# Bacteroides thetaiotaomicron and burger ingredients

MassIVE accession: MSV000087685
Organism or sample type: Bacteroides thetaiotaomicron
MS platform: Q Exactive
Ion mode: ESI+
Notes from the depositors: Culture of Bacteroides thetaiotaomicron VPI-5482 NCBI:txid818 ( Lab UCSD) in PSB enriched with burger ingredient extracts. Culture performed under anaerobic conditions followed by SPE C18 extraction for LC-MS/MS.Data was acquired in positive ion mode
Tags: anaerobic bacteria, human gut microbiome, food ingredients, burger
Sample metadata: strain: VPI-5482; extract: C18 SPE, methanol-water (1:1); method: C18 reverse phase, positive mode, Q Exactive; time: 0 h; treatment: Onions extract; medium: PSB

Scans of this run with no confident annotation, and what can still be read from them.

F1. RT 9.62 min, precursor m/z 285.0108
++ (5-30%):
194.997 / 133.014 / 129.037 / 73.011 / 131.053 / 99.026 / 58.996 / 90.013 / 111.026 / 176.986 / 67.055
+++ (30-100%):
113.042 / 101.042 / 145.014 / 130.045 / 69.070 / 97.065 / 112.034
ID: Fragments with one fitting formula: 69.070 C5H9+, 67.055 C5H7+.

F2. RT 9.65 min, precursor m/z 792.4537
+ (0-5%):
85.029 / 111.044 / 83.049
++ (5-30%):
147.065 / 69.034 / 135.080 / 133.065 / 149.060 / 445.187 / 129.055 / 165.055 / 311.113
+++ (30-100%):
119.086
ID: Fragments with one fitting formula: 147.065 C6H11O4+, 135.080 C9H11O+, 129.055 C6H9O3+, 119.086 C9H11+, 69.034 C4H5O+.

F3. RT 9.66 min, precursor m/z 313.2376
++ (5-30%):
149.133 [C11H17+ loss of C7H16O4] / 83.086 [C6H11+] / 93.070 [C7H9+] / 95.086 [C7H11+] / 67.055 [C5H7+] / 151.112 [C10H15O+ loss of C8H18O3] / 165.128 [C11H17O+ loss of C7H16O3] / 99.081 [C6H11O+] / 133.101 [C10H13+ loss of C8H20O4] / 147.117 [C11H15+ loss of C7H18O4] / 179.143 [C12H19O+ loss of C6H14O3]
+++ (30-100%):
72.081 / 277.217 [C18H29O2+ loss of 2 H2O] / 296.331 / 71.086 [C5H11+] / 111.081 [C7H11O+] / 81.070 [C6H9+] / 295.227 [C18H31O3+ loss of H2O]
ID: Ion formula C18H33O4+; adduct and structure open. Confidence 1.00.

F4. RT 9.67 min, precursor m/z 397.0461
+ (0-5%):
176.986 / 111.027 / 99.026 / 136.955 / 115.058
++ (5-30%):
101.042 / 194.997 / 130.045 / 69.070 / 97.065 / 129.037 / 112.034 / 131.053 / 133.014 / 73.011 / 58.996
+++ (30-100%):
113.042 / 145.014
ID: Fragments with one fitting formula: 97.065 C6H9O+, 69.070 C5H9+. Ranked ion formulas (unconfirmed): C14H13N4O8S+ (score 0.12, explains 90%).

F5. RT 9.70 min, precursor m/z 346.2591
++ (5-30%):
83.086 [C6H11+] / 163.112 [C11H15O+ loss of C7H21NO4] / 311.222 [C18H31O4+ loss of H2O + NH3] / 81.034 [C5H5O+] / 125.096 [C8H13O+] / 97.101 [C7H13+] / 95.049 [C6H7O+] / 189.112 [C9H17O4+ loss of C9H19NO] / 275.201 [C18H27O2+ loss of H9NO3] / 175.112 [C12H15O+ loss of C6H21NO4] / 107.086 [C8H11+] / 111.080 [C7H11O+] / 55.055 [C4H7+] / 81.070 [C6H9+] / 171.101 [C9H15O3+ loss of C9H21NO2]
+++ (30-100%):
211.133 / 293.211 [C18H29O3+ loss of 2 H2O + NH3] / 193.122
ID: Likely formula C18H32O5 ([M+NH4]+, ion C18H36NO5+). Confidence 0.96.

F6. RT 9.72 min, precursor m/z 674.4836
+ (0-5%):
195.138 [C12H19O2+]
++ (5-30%):
157.123 [C9H17O2+] / 83.086 [C6H11+] / 189.112 [C9H17O4+] / 163.112 [C11H15O+] / 125.096 [C8H13O+] / 275.201 [C18H27O2+] / 175.112 [C12H15O+] / 95.049 [C6H7O+] / 229.144 [C12H21O4+] / 81.034 [C5H5O+] / 155.107 [C9H15O2+] / 97.101 [C7H13+] / 139.112 [C9H15O+]
+++ (30-100%):
211.133 [C12H19O3+] / 293.211 [C18H29O3+] / 311.222 [C18H31O4+] / 193.123 [C12H17O2+]
ID: Ion formula probably C36H68NO10+. Another ion of the same compound would help confirm this. Confidence 0.72.

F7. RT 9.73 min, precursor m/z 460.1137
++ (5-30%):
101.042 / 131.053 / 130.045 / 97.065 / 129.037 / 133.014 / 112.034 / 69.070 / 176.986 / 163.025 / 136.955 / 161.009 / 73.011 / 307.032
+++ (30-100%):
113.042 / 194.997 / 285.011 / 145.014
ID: Fragments with one fitting formula: 97.065 C6H9O+, 69.070 C5H9+.

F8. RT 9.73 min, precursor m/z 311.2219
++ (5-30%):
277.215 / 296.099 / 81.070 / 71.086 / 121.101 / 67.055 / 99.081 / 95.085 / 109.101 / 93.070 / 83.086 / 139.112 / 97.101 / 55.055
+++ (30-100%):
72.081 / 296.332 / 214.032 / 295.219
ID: Ion formula C18H31O4+; adduct and structure open. This scan alone may not settle the call. Much of the strong signal is not assigned to this ion.

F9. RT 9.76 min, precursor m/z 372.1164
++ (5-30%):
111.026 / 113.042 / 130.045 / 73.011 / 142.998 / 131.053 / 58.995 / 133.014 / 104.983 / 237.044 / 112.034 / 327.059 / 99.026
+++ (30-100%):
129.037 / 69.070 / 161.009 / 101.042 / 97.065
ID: Fragments with one fitting formula: 97.065 C6H9O+, 69.070 C5H9+.

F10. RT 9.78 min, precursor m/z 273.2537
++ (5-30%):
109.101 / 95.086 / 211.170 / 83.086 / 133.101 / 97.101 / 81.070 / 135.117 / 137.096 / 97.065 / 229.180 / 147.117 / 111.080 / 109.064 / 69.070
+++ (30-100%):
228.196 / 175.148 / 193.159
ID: Precursor loses C2H7N to 228.196. Fragments with one fitting formula: 109.101 C8H13+, 97.101 C7H13+, 95.086 C7H11+, 83.086 C6H11+, 81.070 C6H9+, 69.070 C5H9+. Ranked ion formulas (unconfirmed): C15H33N2O2+ (score 0.16, explains 68%).

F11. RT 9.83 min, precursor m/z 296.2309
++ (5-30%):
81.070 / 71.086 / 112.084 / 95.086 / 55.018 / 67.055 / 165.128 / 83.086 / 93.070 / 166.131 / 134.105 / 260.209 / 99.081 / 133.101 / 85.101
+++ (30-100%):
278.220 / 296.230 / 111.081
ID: Ion formula C18H31O3+; adduct and structure open. What was isolated is the M+1 isotope of that ion.

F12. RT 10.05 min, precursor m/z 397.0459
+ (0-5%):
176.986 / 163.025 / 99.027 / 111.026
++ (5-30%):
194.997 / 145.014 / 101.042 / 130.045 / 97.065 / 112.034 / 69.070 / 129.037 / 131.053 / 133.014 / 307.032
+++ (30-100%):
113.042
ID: Fragments with one fitting formula: 97.065 C6H9O+, 69.070 C5H9+.

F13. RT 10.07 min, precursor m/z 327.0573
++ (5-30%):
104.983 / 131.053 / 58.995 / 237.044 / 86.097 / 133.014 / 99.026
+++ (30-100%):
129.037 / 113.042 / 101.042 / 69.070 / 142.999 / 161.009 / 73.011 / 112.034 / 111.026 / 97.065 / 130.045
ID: Fragments with one fitting formula: 97.065 C6H9O+, 86.097 C5H12N+, 69.070 C5H9+. Possible markers: 86.097 (leucine or isoleucine immonium).

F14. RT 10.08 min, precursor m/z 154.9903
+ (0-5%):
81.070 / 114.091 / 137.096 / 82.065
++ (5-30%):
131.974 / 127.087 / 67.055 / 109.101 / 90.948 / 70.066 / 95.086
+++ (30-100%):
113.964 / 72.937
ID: Likely iron adduct ion: FeC4H7N2O+. Confidence 0.95.

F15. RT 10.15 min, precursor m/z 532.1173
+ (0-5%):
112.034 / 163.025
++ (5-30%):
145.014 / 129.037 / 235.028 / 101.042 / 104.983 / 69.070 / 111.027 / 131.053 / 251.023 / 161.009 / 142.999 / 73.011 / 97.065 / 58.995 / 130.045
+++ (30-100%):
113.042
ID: Fragments with one fitting formula: 97.065 C6H9O+, 69.070 C5H9+.

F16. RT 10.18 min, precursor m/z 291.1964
++ (5-30%):
81.070 [C6H9+] / 109.065 [C7H9O+ loss of C11H18O2] / 217.159 [C15H21O+ loss of C3H6O2] / 119.085 [C9H11+ loss of C9H16O3] / 131.086 [C10H11+ loss of C8H16O3] / 147.081 [C10H11O+ loss of C8H16O2] / 145.102 [C11H13+ loss of C7H14O3] / 157.101 [C12H13+ loss of C6H14O3] / 125.023 [C6H5O3+ loss of C12H22] / 117.070 [C9H9+ loss of C9H18O3] / 161.097 [C11H13O+ loss of C7H14O2] / 107.086 [C8H11+ loss of C10H16O3]
+++ (30-100%):
145.032 / 291.196 [precursor] / 273.186 [C18H25O2+ loss of H2O] / 135.081 [C9H11O+ loss of C9H16O2] / 162.058 / 84.045
ID: Ion formula probably C18H27O3+. Confidence 0.89.

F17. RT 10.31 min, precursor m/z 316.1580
+ (0-5%):
113.060 [C6H9O2+] / 71.050
++ (5-30%):
137.096 [C9H13O+ loss of C6H13NO3S] / 145.032 [C6H9O2S+ loss of C9H17NO2] / 162.059 [C6H12NO2S+ loss of C9H14O2] / 109.101 [C8H13+] / 119.086 [C9H11+ loss of C6H15NO4S] / 85.029 [C4H5O2+] / 93.070 [C7H9+] / 67.055 [C5H7+]
+++ (30-100%):
155.107 [C9H15O2+ loss of C6H11NO2S] / 95.086 [C7H11+]
ID: Likely formula C15H25NO4S ([M+H]+, ion C15H26NO4S+). Class: Carboxylic acids and derivatives. Confidence 0.81.
Chance of each structure for C15H25NO4S [M+H]+: C=CCSCC(NC(=O)CCC(=O)CCC(C)C)C(=O)O (in silico): 0.10; none of these: 0.90

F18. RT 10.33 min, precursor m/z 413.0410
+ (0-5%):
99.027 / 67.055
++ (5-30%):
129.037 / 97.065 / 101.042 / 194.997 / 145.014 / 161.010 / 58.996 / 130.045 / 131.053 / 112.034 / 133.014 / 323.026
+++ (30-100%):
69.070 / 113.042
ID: Fragments with one fitting formula: 97.065 C6H9O+, 69.070 C5H9+.

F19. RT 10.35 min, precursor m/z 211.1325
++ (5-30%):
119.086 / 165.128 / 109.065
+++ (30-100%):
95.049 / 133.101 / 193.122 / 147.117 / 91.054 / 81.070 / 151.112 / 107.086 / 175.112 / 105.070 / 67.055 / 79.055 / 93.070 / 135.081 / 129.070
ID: Precursor loses H2O to 193.122, 2 H2O to 175.112, C2H4O2 to 151.112, CH2O2 + H2O to 147.117. Fragments with one fitting formula: 165.128 C11H17O+, 151.112 C10H15O+, 147.117 C11H15+, 135.081 C9H11O+, 133.101 C10H13+, 119.086 C9H11+, 109.065 C7H9O+, 107.086 C8H11+, 105.070 C8H9+, 95.049 C6H7O+, 93.070 C7H9+, 91.054 C7H7+, 81.070 C6H9+, 79.055 C6H7+, 67.055 C5H7+. Possible markers: 91.054 (benzyl or tropylium).

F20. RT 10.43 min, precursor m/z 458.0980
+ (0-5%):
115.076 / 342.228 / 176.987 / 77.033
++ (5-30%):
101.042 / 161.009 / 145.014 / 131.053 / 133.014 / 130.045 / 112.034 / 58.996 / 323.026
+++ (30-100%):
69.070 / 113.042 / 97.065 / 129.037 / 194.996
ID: Fragments with one fitting formula: 97.065 C6H9O+, 69.070 C5H9+.

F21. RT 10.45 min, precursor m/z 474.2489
+ (0-5%):
429.191 / 83.049 / 85.029 / 111.044
++ (5-30%):
133.065 [C9H9O+] / 147.065 [C6H11O4+] / 69.034 [C4H5O+] / 135.080 [C9H11O+] / 129.055 [C6H9O3+] / 149.060 [C9H9O2+] / 295.117 [C15H19O6+ loss of C11H17NO]
+++ (30-100%):
119.086 [C9H11+]
ID: Ion formula probably C26H36NO7+. Another ion of the same compound would help confirm this. Confidence 0.62.

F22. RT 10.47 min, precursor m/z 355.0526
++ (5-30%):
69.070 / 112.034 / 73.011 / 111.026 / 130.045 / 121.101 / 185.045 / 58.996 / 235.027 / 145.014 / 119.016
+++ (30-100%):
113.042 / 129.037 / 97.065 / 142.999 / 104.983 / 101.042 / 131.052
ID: Fragments with one fitting formula: 121.101 C9H13+, 97.065 C6H9O+, 69.070 C5H9+. Ranked ion formulas (unconfirmed): C12H19O8S2+ (score 0.44, explains 100%).

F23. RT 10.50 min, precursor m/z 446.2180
+ (0-5%):
107.086 [C8H11+] / 295.118 / 57.034 / 81.034 / 61.029
++ (5-30%):
135.081 [C9H11O+] / 129.055 [C6H9O3+] / 149.060 [C9H9O2+] / 111.044 [C6H7O2+] / 83.049 [C5H7O+] / 85.029 [C4H5O2+]
+++ (30-100%):
119.086 [C9H11+] / 147.065 [C6H11O4+] / 69.034 [C4H5O+] / 133.065 [C9H9O+]
ID: Ion formula probably C24H32NO7+. Another ion of the same compound would help confirm this. Confidence 0.87.

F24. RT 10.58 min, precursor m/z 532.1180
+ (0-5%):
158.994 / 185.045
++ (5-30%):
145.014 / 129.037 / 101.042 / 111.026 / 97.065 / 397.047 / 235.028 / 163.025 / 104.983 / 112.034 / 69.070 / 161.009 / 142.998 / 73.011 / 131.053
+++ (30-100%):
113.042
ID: Fragments with one fitting formula: 97.065 C6H9O+, 69.070 C5H9+.

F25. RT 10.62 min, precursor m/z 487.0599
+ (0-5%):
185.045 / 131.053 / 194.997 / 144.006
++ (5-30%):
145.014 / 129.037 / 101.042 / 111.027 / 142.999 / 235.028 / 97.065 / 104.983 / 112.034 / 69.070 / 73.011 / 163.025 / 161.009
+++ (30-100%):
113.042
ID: Fragments with one fitting formula: 97.065 C6H9O+, 69.070 C5H9+.
